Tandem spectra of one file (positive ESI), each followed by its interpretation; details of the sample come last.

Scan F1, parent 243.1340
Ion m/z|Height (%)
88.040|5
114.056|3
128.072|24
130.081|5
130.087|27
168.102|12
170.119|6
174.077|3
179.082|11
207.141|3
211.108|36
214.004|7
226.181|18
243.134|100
Fragments with one fitting formula: 170.119 C9H16NO2+, 130.087 C6H12NO2+, 128.072 C6H10NO2+, 114.056 C5H8NO2+, 88.040 C3H6NO2+. No formula scored well. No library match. RT = 1.6 min

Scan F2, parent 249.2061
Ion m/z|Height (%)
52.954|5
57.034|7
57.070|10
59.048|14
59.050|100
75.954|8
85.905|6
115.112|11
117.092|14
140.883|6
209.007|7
Ion C13H29O4+, likely [M+H]+ of C13H28O4; structure open. Estimated probability 0.72. RT = 2.3 min.
Peak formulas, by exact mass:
57.034 C3H5O+
57.070 C4H9+
59.050 C3H7O+
115.112 C7H15O+
117.092 C6H13O2+
Possible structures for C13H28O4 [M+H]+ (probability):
2-[1-(1-butoxypropan-2-yloxy)propan-2-yloxy]propan-1-ol, CCCCOCC(C)OCC(C)OC(C)CO, p=0.10
Tri(propylene glycol) butyl ether, CCCCOCC(C)OCC(C)OCC(C)O, p=0.05
1-[1-(2-butoxypropoxy)propan-2-yloxy]propan-2-ol, CCCCOC(C)COCC(C)OCC(C)O, p=0.05
CC(C)COCC(C)OCC(C)OCC(C)O, p=0.05
something else, p=0.75

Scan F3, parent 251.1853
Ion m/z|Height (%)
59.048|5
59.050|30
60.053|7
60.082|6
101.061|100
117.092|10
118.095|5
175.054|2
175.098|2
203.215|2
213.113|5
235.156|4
Tentative composition C12H27O5+. Estimated probability 0.65. RT = 1.6 min.
Peak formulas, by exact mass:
59.050 C3H7O+
101.061 C5H9O2+
117.092 C6H13O2+
235.156 C11H23O5+
Possible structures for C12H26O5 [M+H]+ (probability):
Tetrapropylene glycol, CC(O)COC(C)COC(C)COC(C)CO, p=0.13
3,6,9,12,15-Pentaoxaheptadecane, CCOCCOCCOCCOCCOCC, p=0.06
CC(O)COC(C)COCC(C)OCC(C)O, p=0.06
1-(2,2-diethoxyethoxy)-3-(2-methoxyethoxy)propane, CCOC(COCCCOCCOC)OCC, p=0.04
something else, p=0.71

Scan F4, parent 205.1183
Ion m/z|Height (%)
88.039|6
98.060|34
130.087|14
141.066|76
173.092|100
Tentative composition C8H17N2O4+. The call may need more than this one scan. RT = 1.5 min

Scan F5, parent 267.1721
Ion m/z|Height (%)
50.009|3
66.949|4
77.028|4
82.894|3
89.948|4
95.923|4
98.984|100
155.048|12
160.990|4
[M+H]+ of C12H27O4P; best candidate, uncertain: Tributyl phosphate, CCCCOP(=O)(OCCCC)OCCCC. Estimated probability 0.62. RT = 4.1 min.
Peak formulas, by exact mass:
98.984 H4O4P+
155.048 C4H12O4P+
Possible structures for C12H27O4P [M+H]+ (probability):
Tributyl phosphate, CCCCOP(=O)(OCCCC)OCCCC, p=0.62
Triisobutyl phosphate, CC(C)COP(=O)(OCC(C)C)OCC(C)C, p=0.04
something else, p=0.34

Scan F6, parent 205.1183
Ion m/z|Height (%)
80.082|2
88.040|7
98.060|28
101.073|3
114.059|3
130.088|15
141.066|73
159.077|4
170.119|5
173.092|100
Tentative composition C8H17N2O4+. The call may need more than this one scan. RT = 1.3 min

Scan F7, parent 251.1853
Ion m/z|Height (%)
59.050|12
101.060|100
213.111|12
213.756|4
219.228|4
Tentative composition C12H27O5+. Estimated probability 0.88. RT = 1.7 min.
Peak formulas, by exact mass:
59.050 C3H7O+
101.060 C5H9O2+
Possible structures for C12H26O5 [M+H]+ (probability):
Tetrapropylene glycol, CC(O)COC(C)COC(C)COC(C)CO, p=0.24
CC(O)COC(C)COCC(C)OCC(C)O, p=0.04
something else, p=0.72

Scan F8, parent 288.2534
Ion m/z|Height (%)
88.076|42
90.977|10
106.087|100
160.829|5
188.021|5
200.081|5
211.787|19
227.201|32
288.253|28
Fragments with one fitting formula: 106.087 C4H12NO2+, 88.076 C4H10NO+. No formula scored well. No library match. RT = 3.3 min

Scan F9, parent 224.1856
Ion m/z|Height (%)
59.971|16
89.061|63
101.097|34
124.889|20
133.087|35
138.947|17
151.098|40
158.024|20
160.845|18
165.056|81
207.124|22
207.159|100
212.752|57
Tentative composition C10H26NO4+. RT = 1.8 min

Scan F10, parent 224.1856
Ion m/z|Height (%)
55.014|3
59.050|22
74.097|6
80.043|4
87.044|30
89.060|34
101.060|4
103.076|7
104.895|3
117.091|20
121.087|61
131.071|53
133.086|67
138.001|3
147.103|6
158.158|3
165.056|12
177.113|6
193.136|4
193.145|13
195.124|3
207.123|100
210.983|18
Tentative composition C10H26NO4+. The call may need more than this one scan. RT = 1.5 min

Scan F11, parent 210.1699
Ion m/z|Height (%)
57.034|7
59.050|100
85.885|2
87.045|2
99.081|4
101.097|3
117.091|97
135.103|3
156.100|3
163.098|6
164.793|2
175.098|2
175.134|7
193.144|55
Tentative composition C9H24NO4+. The call may need more than this one scan. Estimated probability 0.84. RT = 1.6 min.
Peak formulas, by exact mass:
57.034 C3H5O+
59.050 C3H7O+
117.091 C6H13O2+
175.134 C9H19O3+
Possible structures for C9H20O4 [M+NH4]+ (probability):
1-[2-(2-hydroxypropoxy)propoxy]propan-2-ol, CC(O)COCC(C)OCC(C)O, p=0.10
3-[3-(3-hydroxypropoxy)propoxy]propan-1-ol, OCCCOCCCOCCCO, p=0.09
2-[2-(2-hydroxypropoxy)propoxy]propan-1-ol, CC(O)COC(C)COC(C)CO, p=0.05
something else, p=0.76

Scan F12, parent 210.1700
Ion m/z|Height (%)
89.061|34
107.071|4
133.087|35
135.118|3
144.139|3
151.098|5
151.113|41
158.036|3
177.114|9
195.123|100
The ion is C9H24NO4+. A better scan would help confirm this. Much of the strong signal is not assigned to this ion. RT = 1.6 min

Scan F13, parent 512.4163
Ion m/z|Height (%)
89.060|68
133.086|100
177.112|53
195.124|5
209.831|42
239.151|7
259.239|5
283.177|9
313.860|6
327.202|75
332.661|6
The ion is C26H58NO8+. A better scan would help confirm this. RT = 5.3 min

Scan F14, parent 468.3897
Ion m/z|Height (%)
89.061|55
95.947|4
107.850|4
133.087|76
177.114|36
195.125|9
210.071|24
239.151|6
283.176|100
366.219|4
Ion C24H54NO7+, likely [M+NH4]+ of C24H50O7; structure open. Estimated probability 0.83. RT = 5.4 min.
Peak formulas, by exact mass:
195.125 C8H19O5+
239.151 C10H23O6+
Possible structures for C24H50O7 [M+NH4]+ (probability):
Hexaethylene glycol monododecyl ether, CCCCCCCCCCCCOCCOCCOCCOCCOCCOCCO, p=0.38
CCCCCCCCCCC(C)OCCOCCOCCOCCOCCOCCO (in silico), p=0.05
something else, p=0.57

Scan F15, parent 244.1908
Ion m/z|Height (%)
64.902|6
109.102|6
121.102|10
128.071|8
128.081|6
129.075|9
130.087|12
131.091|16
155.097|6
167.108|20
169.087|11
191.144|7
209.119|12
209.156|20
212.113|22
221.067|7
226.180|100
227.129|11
Tentative composition C13H26NO3+. RT = 1.6 min

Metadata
Source: Komagataella phaffii
Acquired on: Q Exactive HF
Extract: lipid extract
Method: reverse phase C18 (HSS T3), positive mode, Q Exactive HF
Dataset: Komagataella phaffii lipids RP 27min
